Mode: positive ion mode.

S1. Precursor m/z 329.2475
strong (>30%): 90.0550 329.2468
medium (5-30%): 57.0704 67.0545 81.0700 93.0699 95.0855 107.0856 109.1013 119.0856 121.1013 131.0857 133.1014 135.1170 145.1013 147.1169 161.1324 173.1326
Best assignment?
The ion is C22H33O2+. Likely class: Fatty Acyls. tR 338 s.
Peak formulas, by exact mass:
- 57.0704: C4H9+
- 67.0545: C5H7+
- 81.0700: C6H9+
- 93.0699: C7H9+
- 95.0855: C7H11+
- 107.0856: C8H11+
- 109.1013: C8H13+
- 119.0856: C9H11+
- 121.1013: C9H13+
- 131.0857: C10H11+ (loss of C12H22O2)
- 133.1014: C10H13+ (loss of C12H20O2)
- 135.1170: C10H15+ (loss of C12H18O2)
- 145.1013: C11H13+ (loss of C11H20O2)
- 147.1169: C11H15+ (loss of C11H18O2)
- 161.1324: C12H17+ (loss of C10H16O2)
- 173.1326: C13H17+ (loss of C9H16O2)
- 329.2468: precursor

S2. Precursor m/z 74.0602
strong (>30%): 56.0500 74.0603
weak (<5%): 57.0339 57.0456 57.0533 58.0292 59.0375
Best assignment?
Likely formula C3H7NO ([M+H]+, ion C3H8NO+). tR 338 s.
Ranked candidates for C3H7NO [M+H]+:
- Aminoacetone, CC(=O)CN 0.42
- Acetone oxime, CC(C)=NO 0.06
- N-Methylacetamide, CNC(C)=O 0.03
- 3-Aminopropanal, NCCC=O 0.03
- something else 0.46
Peak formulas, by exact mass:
- 56.0500: C3H6N+ (loss of H2O)
- 57.0339: C3H5O+ (loss of NH3)
- 58.0292: C2H4NO+ (loss of CH4)
- 74.0603: precursor

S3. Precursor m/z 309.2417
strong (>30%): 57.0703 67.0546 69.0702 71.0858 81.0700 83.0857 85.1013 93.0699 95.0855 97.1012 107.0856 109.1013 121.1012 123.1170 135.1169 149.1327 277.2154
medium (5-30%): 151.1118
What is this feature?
Tentatively the lipid FA 18:3;O methyl ester (C19H32O3, [M+H]+). tR 339 s.
Peak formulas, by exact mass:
- 57.0703: C4H9+
- 67.0546: C5H7+
- 69.0702: C5H9+
- 71.0858: C5H11+
- 81.0700: C6H9+
- 83.0857: C6H11+
- 85.1013: C6H13+
- 93.0699: C7H9+
- 95.0855: C7H11+
- 97.1012: C7H13+
- 107.0856: C8H11+
- 109.1013: C8H13+
- 121.1012: C9H13+ (loss of C10H20O3)
- 123.1170: C9H15+ (loss of C10H18O3)
- 135.1169: C10H15+ (loss of C9H18O3)
- 149.1327: C11H17+ (loss of C8H16O3)
- 151.1118: C10H15O+ (loss of C9H18O2)
- 277.2154: C18H29O2+ (loss of CH4O)

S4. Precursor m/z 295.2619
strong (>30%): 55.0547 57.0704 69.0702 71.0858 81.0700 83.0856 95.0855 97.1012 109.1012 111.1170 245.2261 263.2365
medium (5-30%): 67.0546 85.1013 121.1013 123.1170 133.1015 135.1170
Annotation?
Tentatively the lipid FA 18:1;O methyl ester (C19H36O3, [M+H-H2O]+). tR 339 s.
Peak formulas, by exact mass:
- 55.0547: C4H7+
- 57.0704: C4H9+
- 67.0546: C5H7+
- 69.0702: C5H9+
- 71.0858: C5H11+
- 81.0700: C6H9+
- 83.0856: C6H11+
- 85.1013: C6H13+
- 95.0855: C7H11+
- 97.1012: C7H13+ (loss of C12H22O2)
- 109.1012: C8H13+ (loss of C11H22O2)
- 111.1170: C8H15+ (loss of C11H20O2)
- 121.1013: C9H13+ (loss of C10H22O2)
- 123.1170: C9H15+ (loss of C10H20O2)
- 133.1015: C10H13+ (loss of C9H22O2)
- 135.1170: C10H15+ (loss of C9H20O2)
- 245.2261: C18H29+ (loss of CH6O2)
- 263.2365: C18H31O+ (loss of CH4O)

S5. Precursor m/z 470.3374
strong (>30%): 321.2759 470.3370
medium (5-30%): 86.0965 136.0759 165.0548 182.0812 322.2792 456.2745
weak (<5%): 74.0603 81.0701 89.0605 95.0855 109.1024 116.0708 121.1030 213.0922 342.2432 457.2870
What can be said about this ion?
Small ions: 116.0708 C5H10NO2+, 95.0855 C7H11+, 86.0965 C5H12N+, 81.0701 C6H9+, 74.0603 C3H8NO+. Ranked ion formulas (unconfirmed): C28H44N3O3+ (score 0.13, explains 77%). tR 339 s.

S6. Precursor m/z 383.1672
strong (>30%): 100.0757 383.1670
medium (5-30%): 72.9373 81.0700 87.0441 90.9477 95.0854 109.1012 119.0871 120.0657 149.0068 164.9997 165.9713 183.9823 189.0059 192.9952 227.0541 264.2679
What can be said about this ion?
Likely iron adduct ion: FeC14H35N2O4S+. tR 340 s.

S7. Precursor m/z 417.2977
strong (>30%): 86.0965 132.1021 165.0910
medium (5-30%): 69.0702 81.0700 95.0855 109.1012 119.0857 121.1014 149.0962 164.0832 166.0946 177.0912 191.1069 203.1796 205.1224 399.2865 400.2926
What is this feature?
Precursor loses H2O to 399.2865. Small ions: 121.1014 C9H13+, 119.0857 C9H11+, 109.1012 C8H13+, 95.0855 C7H11+, 86.0965 C5H12N+, 81.0700 C6H9+, 69.0702 C5H9+. Possible markers: 86.0965 (leucine or isoleucine immonium). Ranked ion formulas (unconfirmed): C21H41N2O6+ (score 0.21, explains 100%). tR 340 s.

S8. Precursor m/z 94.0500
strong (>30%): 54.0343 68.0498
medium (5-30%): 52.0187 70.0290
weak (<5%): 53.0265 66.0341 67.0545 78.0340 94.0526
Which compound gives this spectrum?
Not annotated. tR 341 s.

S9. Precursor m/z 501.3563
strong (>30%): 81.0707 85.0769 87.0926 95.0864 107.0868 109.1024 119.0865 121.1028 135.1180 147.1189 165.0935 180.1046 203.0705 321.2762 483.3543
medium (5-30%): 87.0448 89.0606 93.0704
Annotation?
Small ions: 135.1180 C10H15+, 119.0865 C9H11+, 95.0864 C7H11+, 93.0704 C7H9+, 89.0606 C4H9O2+, 87.0926 C4H11N2+, 87.0448 C4H7O2+, 85.0769 C4H9N2+, 81.0707 C6H9+. Possible markers: 89.0606 (polyethylene glycol unit). tR 342 s.

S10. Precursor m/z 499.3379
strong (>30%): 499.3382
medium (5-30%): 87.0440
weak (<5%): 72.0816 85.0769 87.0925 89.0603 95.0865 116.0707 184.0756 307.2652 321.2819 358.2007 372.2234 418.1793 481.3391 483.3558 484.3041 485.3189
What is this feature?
Small ions: 116.0707 C5H10NO2+, 95.0865 C7H11+, 89.0603 C4H9O2+, 87.0925 C4H11N2+, 87.0440 C4H7O2+, 85.0769 C4H9N2+, 72.0816 C4H10N+. Possible markers: 89.0603 (polyethylene glycol unit). tR 343 s.

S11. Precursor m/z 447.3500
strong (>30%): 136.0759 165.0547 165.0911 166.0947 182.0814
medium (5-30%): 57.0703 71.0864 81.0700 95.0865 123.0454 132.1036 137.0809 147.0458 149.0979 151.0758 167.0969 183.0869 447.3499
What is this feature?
Tentative composition C28H47O4+. A better scan would help confirm this. Some main peaks are unassigned, so the spectrum may be mixed. tR 344 s.

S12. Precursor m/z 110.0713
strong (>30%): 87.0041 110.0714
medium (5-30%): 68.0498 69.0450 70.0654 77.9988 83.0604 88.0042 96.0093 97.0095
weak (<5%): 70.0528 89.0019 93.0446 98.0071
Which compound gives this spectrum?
The ion is C5H8N3+. A better scan would help confirm this. tR 344 s.

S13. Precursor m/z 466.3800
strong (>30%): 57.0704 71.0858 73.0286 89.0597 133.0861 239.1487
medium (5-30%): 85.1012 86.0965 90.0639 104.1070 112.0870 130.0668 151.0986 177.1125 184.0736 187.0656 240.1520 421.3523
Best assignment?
Small ions: 104.1070 C5H14NO+, 89.0597 C4H9O2+, 86.0965 C5H12N+, 85.1012 C6H13+, 73.0286 C3H5O2+, 71.0858 C5H11+, 57.0704 C4H9+. Possible markers: 89.0597 (polyethylene glycol unit). tR 344 s.

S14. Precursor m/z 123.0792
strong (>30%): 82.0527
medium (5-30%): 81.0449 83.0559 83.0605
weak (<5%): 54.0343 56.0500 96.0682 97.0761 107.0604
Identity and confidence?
Small ions: 83.0605 C4H7N2+, 81.0449 C4H5N2+. tR 346 s.

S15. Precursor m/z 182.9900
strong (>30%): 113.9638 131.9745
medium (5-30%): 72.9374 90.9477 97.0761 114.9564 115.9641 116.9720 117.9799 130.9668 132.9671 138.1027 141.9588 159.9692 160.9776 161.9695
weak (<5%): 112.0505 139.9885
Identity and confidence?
Likely inorganic or metal-containing ion. tR 346 s.

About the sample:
Sample origin: Mus musculus
MS platform: Q Exactive
This injection: genotype: Ldlr knockout; time: age 10.5 weeks; health: obstructive sleep apnea model; method: RPLC positive mode Q Exactive; treatment: intermittent hypoxia and hypercapnia; material: feces; medium: high-fat diet
Study: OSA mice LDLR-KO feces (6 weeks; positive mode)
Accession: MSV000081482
